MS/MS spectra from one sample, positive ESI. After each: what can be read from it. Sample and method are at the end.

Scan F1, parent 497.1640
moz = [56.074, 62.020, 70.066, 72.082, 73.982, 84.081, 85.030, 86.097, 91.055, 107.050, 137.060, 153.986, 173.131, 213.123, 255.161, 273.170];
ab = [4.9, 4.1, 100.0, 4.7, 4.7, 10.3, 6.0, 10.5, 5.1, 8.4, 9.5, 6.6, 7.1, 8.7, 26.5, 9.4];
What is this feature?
By mass alone: 107.050 C7H7O+, 91.055 C7H7+, 86.097 C5H12N+, 84.081 C5H10N+. RT 8.3 min.

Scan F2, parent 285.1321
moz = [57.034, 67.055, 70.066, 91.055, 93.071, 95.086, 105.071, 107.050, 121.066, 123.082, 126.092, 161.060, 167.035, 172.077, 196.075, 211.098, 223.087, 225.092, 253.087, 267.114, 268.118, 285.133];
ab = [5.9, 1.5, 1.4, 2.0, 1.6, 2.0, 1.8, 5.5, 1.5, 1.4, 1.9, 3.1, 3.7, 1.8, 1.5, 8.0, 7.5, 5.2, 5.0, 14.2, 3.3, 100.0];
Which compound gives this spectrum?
By mass alone: 126.092 C7H12NO+, 123.082 C8H11O+, 121.066 C8H9O+, 107.050 C7H7O+, 105.071 C8H9+, 95.086 C7H11+, 93.071 C7H9+, 91.055 C7H7+, 70.066 C4H8N+. RT 9.8 min.

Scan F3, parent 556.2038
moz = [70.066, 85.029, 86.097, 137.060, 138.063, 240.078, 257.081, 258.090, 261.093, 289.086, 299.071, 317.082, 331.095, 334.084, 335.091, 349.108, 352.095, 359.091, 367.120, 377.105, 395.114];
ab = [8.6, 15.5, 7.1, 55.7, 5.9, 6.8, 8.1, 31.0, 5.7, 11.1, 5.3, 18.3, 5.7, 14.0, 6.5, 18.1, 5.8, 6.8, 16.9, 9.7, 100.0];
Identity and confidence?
C25H34NO13+; most likely C25H30O13 as [M+NH4]+. No structure assigned. RT 9.8 min.

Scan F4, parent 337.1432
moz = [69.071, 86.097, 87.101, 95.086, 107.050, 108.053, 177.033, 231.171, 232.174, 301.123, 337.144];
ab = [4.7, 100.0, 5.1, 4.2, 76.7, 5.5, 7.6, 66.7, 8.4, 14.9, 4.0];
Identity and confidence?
Ranked ion formulas (unconfirmed): C13H25N2O6S+ 0.85. The first would be C13H24N2O6S as [M+H]+. If C13H25N2O6S+: fragment formulas: 301.123 C13H21N2O4S+, 231.171 C11H23N2O3+, 177.033 C5H9N2O3S+, 107.050 C7H7O+, 95.086 C7H11+, 86.097 C5H12N+, 69.071 C5H9+. Losses from the precursor: 2 H2O to 301.123. RT 8.1 min.

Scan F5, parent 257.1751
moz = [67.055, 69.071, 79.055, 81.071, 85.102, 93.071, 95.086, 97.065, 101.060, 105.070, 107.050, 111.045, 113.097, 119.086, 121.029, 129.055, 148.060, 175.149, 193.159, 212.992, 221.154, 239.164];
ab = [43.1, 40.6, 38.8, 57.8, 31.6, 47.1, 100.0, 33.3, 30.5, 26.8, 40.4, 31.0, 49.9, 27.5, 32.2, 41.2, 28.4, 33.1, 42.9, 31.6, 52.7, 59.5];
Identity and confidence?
Losses from the precursor: H2O to 239.164, 2 H2O to 221.154, CH2O2 + H2O to 193.159. By mass alone: 129.055 C6H9O3+, 113.097 C7H13O+, 111.045 C6H7O2+, 101.060 C5H9O2+, 97.065 C6H9O+, 95.086 C7H11+, 93.071 C7H9+, 85.102 C6H13+, 81.071 C6H9+, 79.055 C6H7+, 69.071 C5H9+. RT 10.2 min.

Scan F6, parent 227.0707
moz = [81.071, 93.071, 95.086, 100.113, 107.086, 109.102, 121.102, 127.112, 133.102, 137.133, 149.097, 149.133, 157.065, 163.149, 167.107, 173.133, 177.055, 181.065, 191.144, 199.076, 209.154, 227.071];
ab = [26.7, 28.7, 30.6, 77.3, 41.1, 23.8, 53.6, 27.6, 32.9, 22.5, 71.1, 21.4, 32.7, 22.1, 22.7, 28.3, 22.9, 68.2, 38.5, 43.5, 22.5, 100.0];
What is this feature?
Losses from the precursor: CO to 199.076, CH2O2 to 181.065. By mass alone: 157.065 C11H9O+, 149.097 C10H13O+. RT 7.7 min.

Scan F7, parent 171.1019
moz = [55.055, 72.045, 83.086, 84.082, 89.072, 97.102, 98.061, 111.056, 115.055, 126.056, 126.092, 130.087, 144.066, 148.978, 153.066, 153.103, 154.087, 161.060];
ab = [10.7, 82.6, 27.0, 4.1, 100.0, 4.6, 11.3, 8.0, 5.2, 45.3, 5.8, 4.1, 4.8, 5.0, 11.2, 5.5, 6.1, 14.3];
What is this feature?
Tentative composition C9H15O3+. Another ion of the same compound would help confirm this. Some main peaks are unassigned, so the spectrum may be mixed. RT 9.3 min.

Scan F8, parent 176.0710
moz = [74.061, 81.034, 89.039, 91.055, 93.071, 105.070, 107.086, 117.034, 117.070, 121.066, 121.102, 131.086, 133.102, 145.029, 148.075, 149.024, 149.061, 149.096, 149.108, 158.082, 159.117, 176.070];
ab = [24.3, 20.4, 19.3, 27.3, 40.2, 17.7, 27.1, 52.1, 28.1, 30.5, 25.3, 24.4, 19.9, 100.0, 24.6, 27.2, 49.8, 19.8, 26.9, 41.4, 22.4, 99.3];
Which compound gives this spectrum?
Likely Ferulamide, COc1cc(C=CC(N)=O)ccc1O or a close isomer (C10H11NO3, [M+H-H2O]+). RT 7.7 min.
Fragment ions: 176.070: precursor; 149.061: C9H9O2+ loss of HCN; 145.029: C9H5O2+ loss of CH5N; 121.066: C8H9O+ loss of C2HNO; 117.070: C9H9+ loss of CHNO2; 117.034: C8H5O+ loss of C2H5NO; 105.070: C8H9+ loss of C2HNO2; 93.071: C7H9+ loss of C3HNO2; 91.055: C7H7+ loss of C3H3NO2; 89.039: C7H5+ loss of C3H5NO2; 81.034: C5H5O+ loss of C5H5NO

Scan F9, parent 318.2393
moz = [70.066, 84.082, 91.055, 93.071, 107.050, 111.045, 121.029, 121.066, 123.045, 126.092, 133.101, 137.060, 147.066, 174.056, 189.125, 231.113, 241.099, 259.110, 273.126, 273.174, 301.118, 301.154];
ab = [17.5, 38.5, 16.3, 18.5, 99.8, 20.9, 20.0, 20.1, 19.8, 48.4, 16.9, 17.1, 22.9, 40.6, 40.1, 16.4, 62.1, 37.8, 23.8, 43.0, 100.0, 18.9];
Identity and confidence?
By mass alone: 147.066 C6H11O4+, 126.092 C7H12NO+, 111.045 C6H7O2+, 107.050 C7H7O+, 93.071 C7H9+, 91.055 C7H7+. Possible markers: 91.055 (benzyl or tropylium). RT 7.6 min.

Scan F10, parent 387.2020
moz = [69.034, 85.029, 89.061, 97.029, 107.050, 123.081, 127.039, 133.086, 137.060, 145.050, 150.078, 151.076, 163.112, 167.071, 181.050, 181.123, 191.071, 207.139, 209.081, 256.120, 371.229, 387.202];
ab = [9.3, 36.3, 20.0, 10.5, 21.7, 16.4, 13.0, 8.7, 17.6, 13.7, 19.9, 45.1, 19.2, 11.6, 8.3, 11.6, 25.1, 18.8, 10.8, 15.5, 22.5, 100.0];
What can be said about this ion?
Losses from the precursor: C6H12O6 to 207.139. By mass alone: 163.112 C11H15O+, 150.078 C6H8N5+, 145.050 C6H9O4+, 133.086 C6H13O3+, 127.039 C6H7O3+, 123.081 C8H11O+, 107.050 C7H7O+, 97.029 C5H5O2+, 89.061 C4H9O2+, 85.029 C4H5O2+, 69.034 C4H5O+. Possible markers: 133.086 (polyethylene glycol unit), 89.061 (polyethylene glycol unit). RT 9.1 min.

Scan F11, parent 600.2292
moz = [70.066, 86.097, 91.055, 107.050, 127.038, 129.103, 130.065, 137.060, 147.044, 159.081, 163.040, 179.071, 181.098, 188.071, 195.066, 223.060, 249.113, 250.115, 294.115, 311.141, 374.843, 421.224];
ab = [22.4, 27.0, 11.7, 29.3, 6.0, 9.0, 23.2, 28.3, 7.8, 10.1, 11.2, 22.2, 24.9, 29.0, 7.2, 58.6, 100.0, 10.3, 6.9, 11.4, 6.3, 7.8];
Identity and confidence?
Tentative composition C27H38NO14+. RT 8.8 min.
Fragment ions: 421.224: C23H33O7+; 294.115: C18H16NO3+; 249.113: C14H17O4+; 195.066: C10H11O4+; 188.071: C11H10NO2+; 179.071: C10H11O3+; 163.040: C9H7O3+; 159.081: C11H11O+; 137.060: C8H9O2+; 107.050: C7H7O+; 91.055: C7H7+

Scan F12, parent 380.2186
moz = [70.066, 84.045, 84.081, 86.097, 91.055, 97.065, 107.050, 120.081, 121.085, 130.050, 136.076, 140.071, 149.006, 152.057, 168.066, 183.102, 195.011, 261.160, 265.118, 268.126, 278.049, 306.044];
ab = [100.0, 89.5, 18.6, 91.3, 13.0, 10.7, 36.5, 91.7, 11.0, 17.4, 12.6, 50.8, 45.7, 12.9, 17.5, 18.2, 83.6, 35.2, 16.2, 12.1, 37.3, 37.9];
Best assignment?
By mass alone: 136.076 C8H10NO+, 120.081 C8H10N+, 107.050 C7H7O+, 97.065 C6H9O+, 91.055 C7H7+, 86.097 C5H12N+, 84.081 C5H10N+, 84.045 C4H6NO+, 70.066 C4H8N+. Possible markers: 120.081 (phenylalanine immonium), 86.097 (leucine or isoleucine immonium), 84.081 (lysine or pipecolate immonium). RT 7.3 min.

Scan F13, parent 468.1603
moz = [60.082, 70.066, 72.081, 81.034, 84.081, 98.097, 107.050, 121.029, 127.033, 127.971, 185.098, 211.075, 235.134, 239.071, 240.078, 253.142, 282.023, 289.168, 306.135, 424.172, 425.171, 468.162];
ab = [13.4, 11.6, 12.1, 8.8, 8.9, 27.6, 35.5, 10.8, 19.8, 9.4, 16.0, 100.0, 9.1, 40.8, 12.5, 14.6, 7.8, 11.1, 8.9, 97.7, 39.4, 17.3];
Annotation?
Losses from the precursor: CO2 to 424.172. By mass alone: 121.029 C7H5O2+, 107.050 C7H7O+, 98.097 C6H12N+, 84.081 C5H10N+, 81.034 C5H5O+, 72.081 C4H10N+, 70.066 C4H8N+. RT 9.9 min.

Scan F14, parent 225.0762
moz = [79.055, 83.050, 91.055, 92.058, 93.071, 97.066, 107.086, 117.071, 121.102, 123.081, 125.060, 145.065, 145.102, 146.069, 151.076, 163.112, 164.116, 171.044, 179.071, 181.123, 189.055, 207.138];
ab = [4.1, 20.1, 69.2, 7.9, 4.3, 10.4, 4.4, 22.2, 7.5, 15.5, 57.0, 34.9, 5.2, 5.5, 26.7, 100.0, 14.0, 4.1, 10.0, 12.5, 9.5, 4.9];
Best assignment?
C11H13O5+; most likely C11H12O5 as [M+H]+. No structure assigned. RT 7.5 min.
Fragment ions: 189.055: C11H9O3+ loss of 2 H2O; 179.071: C10H11O3+ loss of CH2O2; 171.044: C11H7O2+ loss of 3 H2O; 151.076: C9H11O2+ loss of C2H2O3; 145.065: C10H9O+ loss of CH4O4; 125.060: C7H9O2+; 123.081: C8H11O+; 117.071: C9H9+; 107.086: C8H11+; 97.066: C6H9O+; 93.071: C7H9+; 91.055: C7H7+; 83.050: C5H7O+; 79.055: C6H7+

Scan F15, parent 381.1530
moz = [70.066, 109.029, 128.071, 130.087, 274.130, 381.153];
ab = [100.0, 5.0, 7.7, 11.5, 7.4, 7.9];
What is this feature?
By mass alone: 130.087 C6H12NO2+, 128.071 C6H10NO2+, 109.029 C6H5O2+. RT 8.4 min.

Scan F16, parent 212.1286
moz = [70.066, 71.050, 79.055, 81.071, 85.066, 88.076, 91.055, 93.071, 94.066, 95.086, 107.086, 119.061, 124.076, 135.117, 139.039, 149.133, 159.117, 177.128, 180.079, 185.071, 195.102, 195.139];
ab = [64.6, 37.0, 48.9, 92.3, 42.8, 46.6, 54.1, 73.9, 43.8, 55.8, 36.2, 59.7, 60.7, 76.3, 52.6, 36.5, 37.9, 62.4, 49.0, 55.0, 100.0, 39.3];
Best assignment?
Ranked ion formulas (unconfirmed): C11H18NO3+ 0.91. The first would be C11H17NO3 as [M+H]+. If C11H18NO3+: assigned ions: 195.102 C11H15O3+, 139.039 C7H7O3+, 135.117 C10H15+, 124.076 C7H10NO+, 107.086 C8H11+, 95.086 C7H11+, 94.066 C6H8N+, 93.071 C7H9+, 91.055 C7H7+, 88.076 C4H10NO+, 85.066 C5H9O+, 81.071 C6H9+, 79.055 C6H7+, 71.050 C4H7O+, 70.066 C4H8N+. Losses from the precursor: NH3 to 195.102. RT 8.4 min.

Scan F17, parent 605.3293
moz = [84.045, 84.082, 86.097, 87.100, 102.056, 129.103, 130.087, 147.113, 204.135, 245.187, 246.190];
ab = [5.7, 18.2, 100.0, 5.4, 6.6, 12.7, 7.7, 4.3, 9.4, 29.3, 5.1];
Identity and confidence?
By mass alone: 130.087 C6H12NO2+, 129.103 C6H13N2O+, 102.056 C4H8NO2+, 86.097 C5H12N+, 84.082 C5H10N+, 84.045 C4H6NO+. Possible markers: 86.097 (leucine or isoleucine immonium), 84.082 (lysine or pipecolate immonium). RT 7.6 min.

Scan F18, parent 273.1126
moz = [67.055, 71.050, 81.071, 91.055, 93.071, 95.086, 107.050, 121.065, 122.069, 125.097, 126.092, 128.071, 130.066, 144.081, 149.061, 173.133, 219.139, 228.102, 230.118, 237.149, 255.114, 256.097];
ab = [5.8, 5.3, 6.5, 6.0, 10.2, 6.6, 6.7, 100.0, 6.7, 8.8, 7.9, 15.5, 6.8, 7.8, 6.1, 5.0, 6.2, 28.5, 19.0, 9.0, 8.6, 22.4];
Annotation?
C16H17O4+; most likely C16H16O4 as [M+H]+. No structure assigned. RT 7.5 min.
Fragment ions: 173.133: C13H17+ loss of C3O4; 149.061: C9H9O2+; 125.097: C8H13O+; 121.065: C8H9O+; 107.050: C7H7O+; 95.086: C7H11+; 93.071: C7H9+; 91.055: C7H7+; 81.071: C6H9+; 71.050: C4H7O+; 67.055: C5H7+

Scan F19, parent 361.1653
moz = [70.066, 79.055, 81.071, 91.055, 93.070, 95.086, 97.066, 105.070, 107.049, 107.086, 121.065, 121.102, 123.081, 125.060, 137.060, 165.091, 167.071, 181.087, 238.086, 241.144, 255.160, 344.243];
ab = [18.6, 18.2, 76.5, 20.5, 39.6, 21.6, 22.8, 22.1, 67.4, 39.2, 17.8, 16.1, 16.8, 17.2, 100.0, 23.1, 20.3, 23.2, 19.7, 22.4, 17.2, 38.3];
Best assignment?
By mass alone: 125.060 C7H9O2+, 121.102 C9H13+, 121.065 C8H9O+, 107.086 C8H11+, 107.049 C7H7O+, 105.070 C8H9+, 97.066 C6H9O+, 95.086 C7H11+, 93.070 C7H9+, 91.055 C7H7+, 81.071 C6H9+, 79.055 C6H7+, 70.066 C4H8N+. Possible markers: 91.055 (benzyl or tropylium), 70.066 (proline immonium). RT 9.6 min.

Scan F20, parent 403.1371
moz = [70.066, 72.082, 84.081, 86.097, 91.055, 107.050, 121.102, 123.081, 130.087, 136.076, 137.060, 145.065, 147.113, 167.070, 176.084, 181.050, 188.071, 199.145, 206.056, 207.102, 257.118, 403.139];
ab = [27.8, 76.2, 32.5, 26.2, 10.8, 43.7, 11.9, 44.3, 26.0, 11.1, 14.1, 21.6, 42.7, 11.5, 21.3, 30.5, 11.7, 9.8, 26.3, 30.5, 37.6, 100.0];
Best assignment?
By mass alone: 147.113 C6H15N2O2+, 136.076 C8H10NO+, 130.087 C6H12NO2+, 123.081 C8H11O+, 121.102 C9H13+, 107.050 C7H7O+, 91.055 C7H7+, 86.097 C5H12N+, 84.081 C5H10N+, 72.082 C4H10N+, 70.066 C4H8N+. Possible markers: 86.097 (leucine or isoleucine immonium), 84.081 (lysine or pipecolate immonium), 70.066 (proline immonium). RT 9.8 min.

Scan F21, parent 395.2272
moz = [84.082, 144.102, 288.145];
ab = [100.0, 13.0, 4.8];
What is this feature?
Tentative composition C17H32N4NaO5+. Another ion of the same compound would help confirm this. RT 9.0 min.
Fragment ions: 144.102: C7H14NO2+; 84.082: C5H10N+

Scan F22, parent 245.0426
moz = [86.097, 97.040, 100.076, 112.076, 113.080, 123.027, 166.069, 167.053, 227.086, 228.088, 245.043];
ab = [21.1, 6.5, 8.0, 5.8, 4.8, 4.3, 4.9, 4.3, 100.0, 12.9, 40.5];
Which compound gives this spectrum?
By mass alone: 112.076 C6H10NO+, 100.076 C5H10NO+, 97.040 C4H5N2O+. RT 7.4 min.

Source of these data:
Organism: Cyrtopodium glutiniferum
Instrument: Q Exactive Plus
Study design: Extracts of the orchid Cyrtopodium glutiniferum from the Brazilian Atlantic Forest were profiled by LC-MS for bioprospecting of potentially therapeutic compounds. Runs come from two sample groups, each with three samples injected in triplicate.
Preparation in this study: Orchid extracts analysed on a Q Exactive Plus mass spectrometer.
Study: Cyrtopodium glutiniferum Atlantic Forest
